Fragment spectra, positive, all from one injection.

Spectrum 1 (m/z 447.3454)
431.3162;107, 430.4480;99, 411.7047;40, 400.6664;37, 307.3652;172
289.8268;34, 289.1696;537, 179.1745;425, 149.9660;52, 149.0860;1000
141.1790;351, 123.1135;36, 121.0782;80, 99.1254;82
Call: Tentative composition C28H47O4+. Much of the strong signal is not assigned to this ion. RT = 50.9 min

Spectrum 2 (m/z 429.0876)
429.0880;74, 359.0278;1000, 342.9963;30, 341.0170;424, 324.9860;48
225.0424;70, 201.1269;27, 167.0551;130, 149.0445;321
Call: Reads as siloxane background ion. RT = 51.3 min

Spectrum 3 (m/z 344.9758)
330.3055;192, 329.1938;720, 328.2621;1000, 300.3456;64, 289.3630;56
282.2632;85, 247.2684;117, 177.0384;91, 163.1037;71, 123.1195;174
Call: Reads as inorganic or metal-containing ion. This scan alone may not settle the call. RT = 51.4 min

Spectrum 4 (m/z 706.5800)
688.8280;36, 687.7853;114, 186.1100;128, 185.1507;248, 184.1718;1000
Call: Tentative composition C39H80NO9+. Much of the strong signal is not assigned to this ion. RT = 51.7 min

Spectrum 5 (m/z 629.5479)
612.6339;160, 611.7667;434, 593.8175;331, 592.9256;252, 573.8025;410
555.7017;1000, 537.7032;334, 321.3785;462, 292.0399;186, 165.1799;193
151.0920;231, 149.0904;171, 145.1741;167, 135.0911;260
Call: Composition C41H73O4+; not identified further. This scan alone may not settle the call. RT = 51.7 min

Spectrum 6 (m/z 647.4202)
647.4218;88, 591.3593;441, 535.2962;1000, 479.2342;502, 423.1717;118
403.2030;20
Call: Mass differences fit C4H8 to 591.3593. Tentative formulas, best first: C30H63O14+ (95% of fragment height). RT = 51.8 min

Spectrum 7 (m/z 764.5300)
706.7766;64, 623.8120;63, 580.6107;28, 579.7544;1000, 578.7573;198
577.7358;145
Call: Tentative composition C40H77NO10P+. What was isolated is the M+2 isotope of that ion. RT = 51.8 min

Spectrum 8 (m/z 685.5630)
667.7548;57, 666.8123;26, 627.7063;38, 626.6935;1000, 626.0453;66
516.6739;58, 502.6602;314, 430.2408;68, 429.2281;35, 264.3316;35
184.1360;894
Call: Reads as inorganic or metal-containing ion. This scan alone may not settle the call. RT = 51.8 min

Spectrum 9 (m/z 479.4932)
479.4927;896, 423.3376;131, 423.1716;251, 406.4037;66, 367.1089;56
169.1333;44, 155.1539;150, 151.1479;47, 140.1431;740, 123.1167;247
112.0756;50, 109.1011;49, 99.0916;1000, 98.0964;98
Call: Ion C31H63N2O+, likely [M+H]+ of C31H62N2O; structure open. RT = 51.8 min.
Possible structures for C31H62N2O [M+H]+ (probability): CCCCCCCCCCCCCCCCCCCCCC(=O)NC1CC(C)(C)NC(C)(C)C1 (in silico), p=18%; something else, p=82%
Peak assignments: 98.0964 C6H12N+; 99.0916 C5H11N2+; 109.1011 C8H13+; 112.0756 C6H10NO+; 123.1167 C9H15+; 140.1431 C9H18N+; 151.1479 C11H19+; 155.1539 C9H19N2+; 169.1333 C9H17N2O+; 406.4037 C27H52NO+ (loss of C4H11N); 479.4927 precursor

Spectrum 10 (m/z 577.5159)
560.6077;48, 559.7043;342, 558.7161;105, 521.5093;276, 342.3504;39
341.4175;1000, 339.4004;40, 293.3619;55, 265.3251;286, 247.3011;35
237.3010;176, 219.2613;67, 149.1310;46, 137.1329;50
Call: Composition C37H69O4+; not identified further. This scan alone may not settle the call. RT = 51.9 min

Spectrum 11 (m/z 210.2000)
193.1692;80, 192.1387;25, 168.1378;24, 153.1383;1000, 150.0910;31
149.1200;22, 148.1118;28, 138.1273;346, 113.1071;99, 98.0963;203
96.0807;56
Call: Unknown. RT = 52.1 min

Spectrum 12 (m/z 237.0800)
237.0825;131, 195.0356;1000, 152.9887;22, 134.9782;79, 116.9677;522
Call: Reads as calcium adduct ion (CaC8H21O3S+). RT = 52.2 min

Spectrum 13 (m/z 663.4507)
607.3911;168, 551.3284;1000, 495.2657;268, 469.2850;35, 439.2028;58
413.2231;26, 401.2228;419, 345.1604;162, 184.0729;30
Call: Likely Tris(2,4-di-tert-butylphenyl)phosphate, CC(C)(C)c1ccc(OP(=O)(Oc2ccc(C(C)(C)C)cc2C(C)(C)C)Oc2ccc(C(C)(C)C)cc2C(C)(C)C)c(C(C)(C)C)c1 (C42H63O4P, [M+H]+). RT = 52.3 min.
Possible structures for C42H63O4P [M+H]+ (probability): Tris(2,4-di-tert-butylphenyl)phosphate, CC(C)(C)c1ccc(OP(=O)(Oc2ccc(C(C)(C)C)cc2C(C)(C)C)Oc2ccc(C(C)(C)C)cc2C(C)(C)C)c(C(C)(C)C)c1, p=75%; tris(3,5-ditert-butylphenyl) phosphate, CC(C)(C)c1cc(OP(=O)(Oc2cc(C(C)(C)C)cc(C(C)(C)C)c2)Oc2cc(C(C)(C)C)cc(C(C)(C)C)c2)cc(C(C)(C)C)c1, p=4%; something else, p=21%
Peak assignments: 345.1604 C20H26O3P+; 401.2228 C24H34O3P+; 439.2028 C26H32O4P+; 495.2657 C30H40O4P+; 551.3284 C34H48O4P+; 607.3911 C38H56O4P+ (loss of C4H8)

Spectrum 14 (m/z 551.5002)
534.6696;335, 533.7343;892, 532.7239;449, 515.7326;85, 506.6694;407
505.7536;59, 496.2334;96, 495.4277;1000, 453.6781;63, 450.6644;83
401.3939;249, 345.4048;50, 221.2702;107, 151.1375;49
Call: Composition C35H67O4+; not identified further. This scan alone may not settle the call. RT = 52.3 min

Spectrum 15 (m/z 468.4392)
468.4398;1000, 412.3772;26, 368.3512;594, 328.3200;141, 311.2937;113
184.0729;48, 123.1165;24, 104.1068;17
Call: Likely CCCCCCCCCCCCCCCCCC(=O)OCCN1C(C)(C)CC(O)CC1(C)C or a close isomer (C29H57NO3, [M+H]+). Likely class: Fatty Acyls. RT = 52.4 min.
Possible structures for C29H57NO3 [M+H]+ (probability): CCCCCCCCCCCCCCCCCC(=O)OCCN1C(C)(C)CC(O)CC1(C)C, p=74%; something else, p=26%
Peak assignments: 311.2937 C20H39O2+; 328.3200 C20H42NO2+; 368.3512 C23H46NO2+; 412.3772 C25H50NO3+ (loss of C4H8); 468.4398 precursor

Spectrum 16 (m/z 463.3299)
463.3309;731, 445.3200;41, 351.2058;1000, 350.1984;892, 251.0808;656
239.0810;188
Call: [M+H]+ of C30H42N2O2; a weak lead is 1,4-bis(octylamino)anthracene-9,10-dione, CCCCCCCCNc1ccc(NCCCCCCCC)c2c1C(=O)c1ccccc1C2=O or something close to it. Likely class: Anthracenes. RT = 52.5 min.
Possible structures for C30H42N2O2 [M+H]+ (probability): 1,4-bis(octylamino)anthracene-9,10-dione, CCCCCCCCNc1ccc(NCCCCCCCC)c2c1C(=O)c1ccccc1C2=O, p=26%; 1,4-bis(2-ethylhexylamino)anthracene-9,10-dione, CCCCC(CC)CNc1ccc(NCC(CC)CCCC)c2c1C(=O)c1ccccc1C2=O, p=26%; something else, p=48%
Peak assignments: 239.0810 C14H11N2O2+; 251.0808 C15H11N2O2+; 350.1984 C22H26N2O2+•; 351.2058 C22H27N2O2+; 445.3200 C30H41N2O+ (loss of H2O); 463.3309 precursor

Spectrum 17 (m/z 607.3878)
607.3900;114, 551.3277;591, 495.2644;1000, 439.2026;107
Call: Ion C38H56O4P+, likely [M+H]+ of C38H55O4P; structure open. RT = 52.5 min.
Possible structures for C38H55O4P [M+H]+ (probability): CC(C)(C)c1ccc(OP(=O)(Oc2ccc(C(C)(C)C)cc2C(C)(C)C)Oc2ccc(C(C)(C)C)cc2C(C)(C)C)cc1 (in silico), p=16%; (2-tert-butylphenyl) bis(2,4-ditert-butylphenyl) phosphate, CC(C)(C)c1ccc(OP(=O)(Oc2ccccc2C(C)(C)C)Oc2ccc(C(C)(C)C)cc2C(C)(C)C)c(C(C)(C)C)c1, p=4%; something else, p=80%
Peak assignments: 439.2026 C26H32O4P+; 495.2644 C30H40O4P+; 551.3277 C34H48O4P+ (loss of C4H8); 607.3900 precursor

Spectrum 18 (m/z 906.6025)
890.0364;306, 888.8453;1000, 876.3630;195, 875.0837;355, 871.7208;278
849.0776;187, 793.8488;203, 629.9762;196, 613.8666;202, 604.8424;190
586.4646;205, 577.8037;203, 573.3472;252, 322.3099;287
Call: Tentative composition C47H89NO13P+. Much of the strong signal is not assigned to this ion. RT = 52.7 min

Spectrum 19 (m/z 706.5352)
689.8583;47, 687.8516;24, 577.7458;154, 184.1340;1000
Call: Tentative composition C38H77NO8P+. RT = 52.9 min.
Peak assignments: 184.1340 C10H18NO2+

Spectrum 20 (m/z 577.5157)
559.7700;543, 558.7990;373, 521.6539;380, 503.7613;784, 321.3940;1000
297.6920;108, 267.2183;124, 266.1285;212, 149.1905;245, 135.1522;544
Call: Composition C37H69O4+; not identified further. This scan alone may not settle the call. RT = 52.9 min

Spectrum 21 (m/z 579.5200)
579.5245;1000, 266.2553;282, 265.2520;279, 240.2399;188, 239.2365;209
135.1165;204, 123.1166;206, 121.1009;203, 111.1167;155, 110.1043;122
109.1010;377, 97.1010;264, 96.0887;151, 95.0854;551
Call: Small ions: 135.1165 C10H15+, 123.1166 C9H15+, 121.1009 C9H13+, 111.1167 C8H15+, 109.1010 C8H13+, 97.1010 C7H13+, 95.0854 C7H11+. RT = 53.0 min

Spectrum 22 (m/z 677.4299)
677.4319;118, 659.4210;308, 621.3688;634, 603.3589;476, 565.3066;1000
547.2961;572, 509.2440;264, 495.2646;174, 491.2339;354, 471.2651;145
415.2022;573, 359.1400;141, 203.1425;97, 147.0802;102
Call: Tentative composition C42H62O5P+. RT = 53.1 min.
Peak assignments: 147.0802 C10H11O+; 203.1425 C14H19O+; 415.2022 C24H32O4P+; 471.2651 C28H40O4P+; 491.2339 C30H36O4P+; 495.2646 C30H40O4P+; 509.2440 C30H38O5P+; 547.2961 C34H44O4P+; 565.3066 C34H46O5P+; 603.3589 C38H52O4P+ (loss of C4H10O); 621.3688 C38H54O5P+ (loss of C4H8); 659.4210 C42H60O4P+ (loss of H2O); 677.4319 precursor

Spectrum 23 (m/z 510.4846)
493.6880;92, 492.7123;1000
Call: Tentative composition C32H64NO3+. This scan alone may not settle the call. RT = 53.3 min

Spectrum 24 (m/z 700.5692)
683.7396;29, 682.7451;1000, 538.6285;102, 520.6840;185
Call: Tentative composition C40H78NO8+. Much of the strong signal is not assigned to this ion. RT = 53.3 min

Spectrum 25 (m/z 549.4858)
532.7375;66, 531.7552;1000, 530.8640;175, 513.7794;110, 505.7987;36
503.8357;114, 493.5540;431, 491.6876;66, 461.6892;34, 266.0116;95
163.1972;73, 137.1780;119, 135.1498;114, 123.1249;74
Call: Composition C35H65O4+; not identified further. This scan alone may not settle the call. RT = 53.5 min

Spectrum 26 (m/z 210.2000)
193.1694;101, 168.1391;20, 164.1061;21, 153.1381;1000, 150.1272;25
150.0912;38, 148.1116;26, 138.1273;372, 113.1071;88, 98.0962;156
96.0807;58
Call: Not annotated. RT = 53.6 min

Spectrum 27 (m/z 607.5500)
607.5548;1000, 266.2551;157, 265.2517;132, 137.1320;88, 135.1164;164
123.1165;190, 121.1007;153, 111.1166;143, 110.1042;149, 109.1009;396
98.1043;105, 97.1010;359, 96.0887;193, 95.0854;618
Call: Small ions: 137.1320 C10H17+, 135.1164 C10H15+, 123.1165 C9H15+, 121.1007 C9H13+, 111.1166 C8H15+, 109.1009 C8H13+, 97.1010 C7H13+, 95.0854 C7H11+. RT = 53.7 min

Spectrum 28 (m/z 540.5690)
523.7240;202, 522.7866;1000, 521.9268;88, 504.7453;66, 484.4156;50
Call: Tentative composition C35H74NO2+. RT = 53.8 min

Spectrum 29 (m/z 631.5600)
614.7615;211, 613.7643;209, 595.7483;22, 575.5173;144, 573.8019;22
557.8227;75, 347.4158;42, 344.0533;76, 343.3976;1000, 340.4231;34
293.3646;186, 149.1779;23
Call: Tentative composition C41H75O4+. This scan alone may not settle the call. Much of the strong signal is not assigned to this ion. RT = 53.9 min

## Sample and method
Sample origin: Homo sapiens
Mass spectrometer: LTQ Orbitrap Velos
Treatment: mock infection
Time: 0 h
Method: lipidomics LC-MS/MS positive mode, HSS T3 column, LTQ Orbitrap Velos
Material: primary human airway epithelial cells
Project: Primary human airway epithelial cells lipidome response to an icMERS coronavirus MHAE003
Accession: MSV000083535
